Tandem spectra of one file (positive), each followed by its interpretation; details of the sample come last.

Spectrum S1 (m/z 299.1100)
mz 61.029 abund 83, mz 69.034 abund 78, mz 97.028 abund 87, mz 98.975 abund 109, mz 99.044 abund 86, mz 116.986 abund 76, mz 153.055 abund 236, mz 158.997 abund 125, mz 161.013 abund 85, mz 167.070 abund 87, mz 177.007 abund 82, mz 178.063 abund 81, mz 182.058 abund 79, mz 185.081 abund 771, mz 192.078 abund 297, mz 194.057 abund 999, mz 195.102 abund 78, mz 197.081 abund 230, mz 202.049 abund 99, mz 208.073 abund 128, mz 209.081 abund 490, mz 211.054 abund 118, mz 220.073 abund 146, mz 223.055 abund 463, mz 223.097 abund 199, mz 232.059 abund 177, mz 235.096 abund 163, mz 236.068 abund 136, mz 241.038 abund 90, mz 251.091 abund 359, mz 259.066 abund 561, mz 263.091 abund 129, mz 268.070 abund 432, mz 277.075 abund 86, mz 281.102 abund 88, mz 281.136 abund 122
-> Small ions: 97.028 C5H5O2+, 69.034 C4H5O+, 61.029 C2H5O2+. RT 110 s.

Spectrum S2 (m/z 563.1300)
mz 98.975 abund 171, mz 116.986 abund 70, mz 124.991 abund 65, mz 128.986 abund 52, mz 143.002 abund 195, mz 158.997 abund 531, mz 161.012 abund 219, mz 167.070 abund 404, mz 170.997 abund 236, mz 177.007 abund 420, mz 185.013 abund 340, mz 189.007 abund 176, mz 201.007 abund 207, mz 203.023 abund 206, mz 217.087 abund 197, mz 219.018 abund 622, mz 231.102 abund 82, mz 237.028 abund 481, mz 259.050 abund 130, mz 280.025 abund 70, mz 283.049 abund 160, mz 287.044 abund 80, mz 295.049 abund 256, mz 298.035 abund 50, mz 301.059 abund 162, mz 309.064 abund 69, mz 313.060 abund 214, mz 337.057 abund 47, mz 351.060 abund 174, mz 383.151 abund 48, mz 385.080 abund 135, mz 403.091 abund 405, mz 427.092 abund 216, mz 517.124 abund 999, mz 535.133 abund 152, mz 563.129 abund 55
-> Losses from the precursor: CH2O2 to 517.124. Tentative formulas, best first: C19H33O15P2+ (score 0.17, explains 100%). RT 107 s.

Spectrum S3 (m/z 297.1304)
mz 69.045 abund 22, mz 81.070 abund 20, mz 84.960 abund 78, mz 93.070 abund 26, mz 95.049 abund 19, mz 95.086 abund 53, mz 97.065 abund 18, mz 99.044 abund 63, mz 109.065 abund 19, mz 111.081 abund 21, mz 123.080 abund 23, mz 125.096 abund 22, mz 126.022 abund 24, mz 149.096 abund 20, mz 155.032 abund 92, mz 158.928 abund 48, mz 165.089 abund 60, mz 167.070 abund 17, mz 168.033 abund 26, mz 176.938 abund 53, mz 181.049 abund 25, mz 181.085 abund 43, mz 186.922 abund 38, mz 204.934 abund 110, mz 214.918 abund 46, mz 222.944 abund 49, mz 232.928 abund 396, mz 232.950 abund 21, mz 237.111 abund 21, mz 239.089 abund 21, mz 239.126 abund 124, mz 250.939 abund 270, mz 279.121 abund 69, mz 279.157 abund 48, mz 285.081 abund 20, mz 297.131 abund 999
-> Likely formula C13H22O6 ([M+Na]+, ion C13H22NaO6+). RT 113 s.

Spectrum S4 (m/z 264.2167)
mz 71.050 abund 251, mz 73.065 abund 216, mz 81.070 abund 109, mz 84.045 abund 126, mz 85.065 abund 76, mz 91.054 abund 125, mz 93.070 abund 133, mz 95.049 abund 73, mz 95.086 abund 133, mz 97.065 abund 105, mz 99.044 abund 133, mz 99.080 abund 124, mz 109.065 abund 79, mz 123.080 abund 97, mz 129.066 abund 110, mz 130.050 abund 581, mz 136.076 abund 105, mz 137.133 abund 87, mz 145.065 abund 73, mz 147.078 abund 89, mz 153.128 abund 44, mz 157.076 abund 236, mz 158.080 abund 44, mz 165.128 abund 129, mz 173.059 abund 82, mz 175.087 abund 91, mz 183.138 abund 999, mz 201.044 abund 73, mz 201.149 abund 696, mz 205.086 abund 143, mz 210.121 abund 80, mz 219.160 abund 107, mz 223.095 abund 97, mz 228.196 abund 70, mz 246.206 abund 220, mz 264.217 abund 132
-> Tentative composition C13H30NO4+. RT 113 s.
Peaks: 71.050: C4H7O+ (C9H23NO3 lost); 73.065: C4H9O+ (C9H21NO3 lost); 81.070: C6H9+ (C7H21NO4 lost); 85.065: C5H9O+ (C8H21NO3 lost); 91.054: C7H7+ (C6H23NO4 lost); 93.070: C7H9+ (C6H21NO4 lost); 95.049: C6H7O+ (C7H23NO3 lost); 95.086: C7H11+ (C6H19NO4 lost); 97.065: C6H9O+ (C7H21NO3 lost); 99.044: C5H7O2+ (C8H23NO2 lost); 99.080: C6H11O+ (C7H19NO3 lost); 109.065: C7H9O+ (C6H21NO3 lost); 137.133: C10H17+ (C3H13NO4 lost); 153.128: C10H17O+ (C3H13NO3 lost); 165.128: C11H17O+ (C2H13NO3 lost); 183.138: C11H19O2+ (C2H11NO2 lost); 201.149: C11H21O3+ (C2H9NO lost); 219.160: C11H23O4+ (C2H7N lost); 228.196: C13H26NO2+ (2 H2O lost); 246.206: C13H28NO3+ (H2O lost); 264.217: precursor

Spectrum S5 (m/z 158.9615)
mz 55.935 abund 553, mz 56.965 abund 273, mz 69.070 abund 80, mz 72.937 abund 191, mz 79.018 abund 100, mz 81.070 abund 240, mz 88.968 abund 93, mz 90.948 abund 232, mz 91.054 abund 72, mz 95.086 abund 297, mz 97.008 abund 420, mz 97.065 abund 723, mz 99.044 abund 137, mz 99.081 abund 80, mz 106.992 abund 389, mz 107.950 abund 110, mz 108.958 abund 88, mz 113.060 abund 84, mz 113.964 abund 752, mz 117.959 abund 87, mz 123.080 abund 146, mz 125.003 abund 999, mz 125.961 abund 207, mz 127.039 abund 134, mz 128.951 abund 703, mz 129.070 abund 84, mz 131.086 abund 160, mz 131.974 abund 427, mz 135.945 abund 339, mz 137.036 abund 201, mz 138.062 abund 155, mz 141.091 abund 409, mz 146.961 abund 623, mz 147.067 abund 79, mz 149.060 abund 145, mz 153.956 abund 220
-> Probably not a sample metabolite as such: iron adduct ion, FeC3H5NO3+. RT 114 s.

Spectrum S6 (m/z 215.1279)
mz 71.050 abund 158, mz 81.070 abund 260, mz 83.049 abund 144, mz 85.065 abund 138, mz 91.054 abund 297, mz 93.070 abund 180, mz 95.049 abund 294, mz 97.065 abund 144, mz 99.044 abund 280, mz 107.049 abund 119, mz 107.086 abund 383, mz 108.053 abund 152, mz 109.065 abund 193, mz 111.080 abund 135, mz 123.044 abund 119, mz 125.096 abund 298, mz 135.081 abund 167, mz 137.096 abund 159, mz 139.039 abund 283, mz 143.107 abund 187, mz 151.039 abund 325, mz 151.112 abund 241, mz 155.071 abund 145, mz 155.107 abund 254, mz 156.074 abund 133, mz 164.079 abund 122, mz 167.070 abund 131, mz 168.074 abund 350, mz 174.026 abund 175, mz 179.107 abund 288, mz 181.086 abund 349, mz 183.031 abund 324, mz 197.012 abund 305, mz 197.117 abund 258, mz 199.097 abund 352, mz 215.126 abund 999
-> Losses from the precursor: H2O to 197.117, 2 H2O to 179.107, C2H4O2 to 155.107, CH2O2 + H2O to 151.112. Small ions: 155.107 C9H15O2+, 155.071 C8H11O3+, 151.112 C10H15O+, 143.107 C8H15O2+, 137.096 C9H13O+, 109.065 C7H9O+, 107.086 C8H11+, 99.044 C5H7O2+, 97.065 C6H9O+, 95.049 C6H7O+, 93.070 C7H9+, 85.065 C5H9O+, 83.049 C5H7O+, 81.070 C6H9+, 71.050 C4H7O+. RT 103 s.

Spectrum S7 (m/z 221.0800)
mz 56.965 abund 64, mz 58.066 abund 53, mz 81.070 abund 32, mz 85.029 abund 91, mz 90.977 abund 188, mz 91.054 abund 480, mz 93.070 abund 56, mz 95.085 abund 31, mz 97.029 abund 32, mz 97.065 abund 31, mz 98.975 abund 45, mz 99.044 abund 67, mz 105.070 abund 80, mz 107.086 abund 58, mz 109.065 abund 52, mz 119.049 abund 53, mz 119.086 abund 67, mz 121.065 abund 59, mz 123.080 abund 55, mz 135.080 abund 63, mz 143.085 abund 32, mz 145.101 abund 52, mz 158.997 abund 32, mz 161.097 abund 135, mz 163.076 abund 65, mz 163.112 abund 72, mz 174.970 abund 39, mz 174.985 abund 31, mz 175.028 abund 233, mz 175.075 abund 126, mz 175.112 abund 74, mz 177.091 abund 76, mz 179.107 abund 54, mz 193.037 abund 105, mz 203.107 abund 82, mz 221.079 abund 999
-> Losses from the precursor: CO2 to 177.091, CH2O2 to 175.075, C3H2O3 to 135.080. Small ions: 145.101 C11H13+, 143.085 C11H11+, 121.065 C8H9O+, 119.086 C9H11+, 107.086 C8H11+, 105.070 C8H9+, 97.029 C5H5O2+, 95.085 C7H11+, 93.070 C7H9+, 91.054 C7H7+, 85.029 C4H5O2+, 81.070 C6H9+, 58.066 C3H8N+. RT 113 s.

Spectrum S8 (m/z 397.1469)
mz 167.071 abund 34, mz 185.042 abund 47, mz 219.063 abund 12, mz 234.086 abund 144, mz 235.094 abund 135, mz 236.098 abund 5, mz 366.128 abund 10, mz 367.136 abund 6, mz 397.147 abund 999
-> [M+Na]+ of C17H26O9; a weak lead is Dihydrosyringin, COc1cc(CCCO)cc(OC)c1OC1OC(CO)C(O)C(O)C1O or something close to it. Class: Organooxygen compounds. RT 102 s.
Candidates for C17H26O9 [M+Na]+, with the chance of each: Dihydrosyringin, COc1cc(CCCO)cc(OC)c1OC1OC(CO)C(O)C(O)C1O (54%); not listed (46%)
Peaks: 167.071: C9H11O3+; 185.042: C6H10NaO5+; 219.063: C10H12NaO4+ (C7H14O5 lost); 234.086: C11H15NaO4+•; 235.094: C11H16NaO4+ (C6H10O5 lost); 367.136: C16H24NaO8+ (CH2O lost); 397.147: precursor

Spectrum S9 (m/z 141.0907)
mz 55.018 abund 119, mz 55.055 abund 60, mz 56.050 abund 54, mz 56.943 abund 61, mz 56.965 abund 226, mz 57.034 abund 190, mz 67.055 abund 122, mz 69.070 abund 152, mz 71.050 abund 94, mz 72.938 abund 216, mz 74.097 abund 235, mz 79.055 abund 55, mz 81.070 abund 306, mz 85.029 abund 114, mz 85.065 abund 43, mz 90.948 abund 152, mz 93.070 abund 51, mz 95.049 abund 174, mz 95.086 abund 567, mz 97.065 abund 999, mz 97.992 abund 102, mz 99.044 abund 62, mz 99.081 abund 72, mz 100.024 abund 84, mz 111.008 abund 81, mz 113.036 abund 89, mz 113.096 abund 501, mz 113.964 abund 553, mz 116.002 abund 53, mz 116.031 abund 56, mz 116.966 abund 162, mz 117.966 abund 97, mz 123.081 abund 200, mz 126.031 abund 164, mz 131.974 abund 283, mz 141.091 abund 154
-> Likely formula C8H12O2 ([M+H]+, ion C8H13O2+). RT 102 s.
Peaks: 55.018: C3H3O+ (C5H10O lost); 55.055: C4H7+ (C4H6O2 lost); 57.034: C3H5O+ (C5H8O lost); 67.055: C5H7+ (C3H6O2 lost); 69.070: C5H9+ (C3H4O2 lost); 71.050: C4H7O+ (C4H6O lost); 79.055: C6H7+ (C2H6O2 lost); 81.070: C6H9+ (C2H4O2 lost); 85.029: C4H5O2+ (C4H8 lost); 85.065: C5H9O+ (C3H4O lost); 93.070: C7H9+ (CH4O2 lost); 95.049: C6H7O+ (C2H6O lost); 95.086: C7H11+ (CH2O2 lost); 97.065: C6H9O+ (C2H4O lost); 99.044: C5H7O2+ (C3H6 lost); 99.081: C6H11O+ (C2H2O lost); 113.096: C7H13O+ (CO lost); 141.091: precursor

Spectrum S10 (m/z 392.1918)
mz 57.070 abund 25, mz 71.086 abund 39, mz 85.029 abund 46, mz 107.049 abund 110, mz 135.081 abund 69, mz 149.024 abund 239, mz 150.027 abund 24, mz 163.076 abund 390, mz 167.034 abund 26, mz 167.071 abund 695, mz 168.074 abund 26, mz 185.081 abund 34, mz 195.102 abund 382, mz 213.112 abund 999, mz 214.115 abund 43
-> [M+NH4]+ of C17H26O9; a weak lead is Dihydrosyringin, COc1cc(CCCO)cc(OC)c1OC1OC(CO)C(O)C(O)C1O or something close to it. RT 106 s.
Candidates for C17H26O9 [M+NH4]+, with the chance of each: Dihydrosyringin, COc1cc(CCCO)cc(OC)c1OC1OC(CO)C(O)C(O)C1O (62%); not listed (38%)
Peaks: 85.029: C4H5O2+; 107.049: C7H7O+; 135.081: C9H11O+; 149.024: C8H5O3+; 163.076: C10H11O2+; 167.071: C9H11O3+; 195.102: C11H15O3+ (C6H15NO6 lost); 213.112: C11H17O4+ (C6H13NO5 lost)

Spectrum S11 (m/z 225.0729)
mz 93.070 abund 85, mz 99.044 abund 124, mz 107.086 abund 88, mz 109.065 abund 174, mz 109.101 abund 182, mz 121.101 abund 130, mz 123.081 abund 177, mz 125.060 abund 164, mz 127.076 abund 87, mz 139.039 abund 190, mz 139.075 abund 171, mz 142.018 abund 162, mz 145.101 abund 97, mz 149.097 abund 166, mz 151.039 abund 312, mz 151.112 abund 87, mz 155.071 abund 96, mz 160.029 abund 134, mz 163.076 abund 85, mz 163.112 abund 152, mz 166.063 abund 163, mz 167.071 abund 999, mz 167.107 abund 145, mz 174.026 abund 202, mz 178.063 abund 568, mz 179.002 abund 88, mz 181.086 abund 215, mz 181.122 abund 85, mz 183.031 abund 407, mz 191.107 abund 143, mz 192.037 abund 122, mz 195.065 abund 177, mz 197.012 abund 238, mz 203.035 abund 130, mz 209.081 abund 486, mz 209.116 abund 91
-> Tentative composition C9H14NaO5+. This scan alone may not settle the call. RT 104 s.

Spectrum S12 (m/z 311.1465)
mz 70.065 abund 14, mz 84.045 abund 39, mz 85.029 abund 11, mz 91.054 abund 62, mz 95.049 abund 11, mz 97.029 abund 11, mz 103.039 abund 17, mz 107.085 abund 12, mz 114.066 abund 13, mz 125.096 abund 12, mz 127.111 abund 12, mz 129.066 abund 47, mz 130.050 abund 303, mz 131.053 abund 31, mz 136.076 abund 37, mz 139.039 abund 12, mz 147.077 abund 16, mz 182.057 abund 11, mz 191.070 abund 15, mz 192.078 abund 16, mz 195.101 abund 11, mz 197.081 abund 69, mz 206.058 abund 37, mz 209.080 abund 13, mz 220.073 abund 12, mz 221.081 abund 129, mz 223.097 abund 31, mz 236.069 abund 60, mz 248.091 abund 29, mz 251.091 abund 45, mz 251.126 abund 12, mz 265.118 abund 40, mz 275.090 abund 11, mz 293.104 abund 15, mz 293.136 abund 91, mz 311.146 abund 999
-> Tentative composition C14H24NaO6+. This ion alone may not settle the call. RT 105 s.

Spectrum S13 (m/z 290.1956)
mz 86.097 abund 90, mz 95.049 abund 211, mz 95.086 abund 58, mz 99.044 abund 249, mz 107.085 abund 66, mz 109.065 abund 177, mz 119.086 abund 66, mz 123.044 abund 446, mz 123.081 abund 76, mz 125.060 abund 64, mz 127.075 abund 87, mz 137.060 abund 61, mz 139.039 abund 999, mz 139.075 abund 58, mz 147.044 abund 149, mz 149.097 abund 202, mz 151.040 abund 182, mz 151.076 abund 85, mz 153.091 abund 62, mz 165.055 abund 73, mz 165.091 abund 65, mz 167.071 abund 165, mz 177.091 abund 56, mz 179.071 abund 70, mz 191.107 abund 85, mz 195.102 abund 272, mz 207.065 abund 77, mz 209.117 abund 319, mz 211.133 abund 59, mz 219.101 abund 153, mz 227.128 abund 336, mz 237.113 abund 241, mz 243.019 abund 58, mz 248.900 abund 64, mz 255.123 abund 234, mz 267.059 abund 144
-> Tentative composition C14H28NO5+. This scan alone may not settle the call. RT 111 s.
Peaks: 86.097: C5H12N+; 95.049: C6H7O+ (C8H21NO4 lost); 95.086: C7H11+ (C7H17NO5 lost); 99.044: C5H7O2+ (C9H21NO3 lost); 107.085: C8H11+ (C6H17NO5 lost); 109.065: C7H9O+ (C7H19NO4 lost); 119.086: C9H11+ (C5H17NO5 lost); 123.044: C7H7O2+ (C7H21NO3 lost); 125.060: C7H9O2+ (C7H19NO3 lost); 127.075: C7H11O2+ (C7H17NO3 lost); 137.060: C8H9O2+ (C6H19NO3 lost); 139.039: C7H7O3+ (C7H21NO2 lost); 139.075: C8H11O2+ (C6H17NO3 lost); 147.044: C9H7O2+ (C5H21NO3 lost); 149.097: C10H13O+ (C4H15NO4 lost); 151.040: C8H7O3+ (C6H21NO2 lost); 151.076: C9H11O2+ (C5H17NO3 lost); 153.091: C9H13O2+ (C5H15NO3 lost); 177.091: C11H13O2+ (C3H15NO3 lost); 191.107: C12H15O2+ (C2H13NO3 lost); 195.102: C11H15O3+ (C3H13NO2 lost); 209.117: C12H17O3+ (C2H11NO2 lost); 211.133: C12H19O3+ (C2H9NO2 lost); 227.128: C12H19O4+ (C2H9NO lost)

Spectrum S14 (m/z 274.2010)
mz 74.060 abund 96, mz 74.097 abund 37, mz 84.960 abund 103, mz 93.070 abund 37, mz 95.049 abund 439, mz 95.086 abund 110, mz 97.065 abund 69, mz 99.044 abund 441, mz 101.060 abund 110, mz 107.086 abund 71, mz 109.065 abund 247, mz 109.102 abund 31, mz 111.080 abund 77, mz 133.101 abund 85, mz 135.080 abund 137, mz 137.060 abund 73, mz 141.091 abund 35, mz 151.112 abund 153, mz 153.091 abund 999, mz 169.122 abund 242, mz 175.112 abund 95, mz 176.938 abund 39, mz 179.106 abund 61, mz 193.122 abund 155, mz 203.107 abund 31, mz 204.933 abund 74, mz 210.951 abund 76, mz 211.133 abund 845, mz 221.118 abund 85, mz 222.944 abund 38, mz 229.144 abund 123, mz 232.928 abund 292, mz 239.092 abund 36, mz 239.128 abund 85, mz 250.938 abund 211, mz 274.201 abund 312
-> The ion is C14H28NO4+. This scan alone may not settle the call. RT 110 s.
Peaks: 95.049: C6H7O+ (C8H21NO3 lost); 95.086: C7H11+ (C7H17NO4 lost); 97.065: C6H9O+ (C8H19NO3 lost); 99.044: C5H7O2+ (C9H21NO2 lost); 101.060: C5H9O2+ (C9H19NO2 lost); 107.086: C8H11+ (C6H17NO4 lost); 109.065: C7H9O+ (C7H19NO3 lost); 111.080: C7H11O+ (C7H17NO3 lost); 133.101: C10H13+ (C4H15NO4 lost); 135.080: C9H11O+ (C5H17NO3 lost); 137.060: C8H9O2+ (C6H19NO2 lost); 169.122: C10H17O2+ (C4H11NO2 lost); 175.112: C12H15O+ (C2H13NO3 lost); 179.106: C11H15O2+ (C3H13NO2 lost); 193.122: C12H17O2+ (C2H11NO2 lost); 211.133: C12H19O3+ (C2H9NO lost); 229.144: C12H21O4+ (C2H7N lost); 274.201: precursor

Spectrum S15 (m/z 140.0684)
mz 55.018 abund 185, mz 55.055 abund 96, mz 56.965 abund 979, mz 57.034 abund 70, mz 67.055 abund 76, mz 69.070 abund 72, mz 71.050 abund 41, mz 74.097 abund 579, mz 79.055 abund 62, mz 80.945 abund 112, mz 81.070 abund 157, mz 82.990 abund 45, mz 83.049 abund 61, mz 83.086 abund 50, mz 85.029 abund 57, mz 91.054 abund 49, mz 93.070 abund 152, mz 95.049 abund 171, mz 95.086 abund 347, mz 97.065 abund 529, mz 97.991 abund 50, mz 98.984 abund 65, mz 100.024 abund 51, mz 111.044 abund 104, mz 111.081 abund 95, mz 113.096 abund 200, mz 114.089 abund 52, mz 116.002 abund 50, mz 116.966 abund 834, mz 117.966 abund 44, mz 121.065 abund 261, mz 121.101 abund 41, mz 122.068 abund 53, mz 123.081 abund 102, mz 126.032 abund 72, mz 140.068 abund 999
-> Tentative composition C5H11NNaO2+. The call may need more than this one scan. Some main peaks are unassigned, so the spectrum may be mixed. RT 101 s.

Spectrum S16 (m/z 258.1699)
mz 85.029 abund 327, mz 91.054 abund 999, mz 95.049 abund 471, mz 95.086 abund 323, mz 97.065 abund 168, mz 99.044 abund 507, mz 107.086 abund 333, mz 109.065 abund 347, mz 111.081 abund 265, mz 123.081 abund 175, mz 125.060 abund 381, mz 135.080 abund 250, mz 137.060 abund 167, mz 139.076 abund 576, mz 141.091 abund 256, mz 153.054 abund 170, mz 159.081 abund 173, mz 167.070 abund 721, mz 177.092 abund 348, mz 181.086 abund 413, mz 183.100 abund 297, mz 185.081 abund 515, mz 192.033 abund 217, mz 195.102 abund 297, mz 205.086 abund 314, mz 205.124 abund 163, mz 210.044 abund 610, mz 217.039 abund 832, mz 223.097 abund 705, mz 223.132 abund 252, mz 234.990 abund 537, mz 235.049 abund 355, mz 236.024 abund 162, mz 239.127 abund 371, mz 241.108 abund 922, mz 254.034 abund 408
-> Likely formula C13H20O4 ([M+NH4]+, ion C13H24NO4+). RT 101 s.
Peaks: 85.029: C4H5O2+ (C9H19NO2 lost); 91.054: C7H7+ (C6H17NO4 lost); 95.049: C6H7O+ (C7H17NO3 lost); 95.086: C7H11+ (C6H13NO4 lost); 97.065: C6H9O+ (C7H15NO3 lost); 99.044: C5H7O2+ (C8H17NO2 lost); 107.086: C8H11+ (C5H13NO4 lost); 109.065: C7H9O+ (C6H15NO3 lost); 111.081: C7H11O+ (C6H13NO3 lost); 125.060: C7H9O2+ (C6H15NO2 lost); 135.080: C9H11O+ (C4H13NO3 lost); 137.060: C8H9O2+ (C5H15NO2 lost); 139.076: C8H11O2+ (C5H13NO2 lost); 141.091: C8H13O2+ (C5H11NO2 lost); 159.081: C11H11O+ (C2H13NO3 lost); 177.092: C11H13O2+ (C2H11NO2 lost); 181.086: C10H13O3+ (C3H11NO lost); 185.081: C9H13O4+ (C4H11N lost); 195.102: C11H15O3+ (C2H9NO lost)

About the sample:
Organism: Homo sapiens
Instrument: Q Exactive
Material: vagina
Clinical group: healthy
Method: C18 positive ESI, Q Exactive
Extract: ethanol-water (9:1)
Dataset: Amerindians UrbanizationGradient
Tags: feces, urine, skin, urban
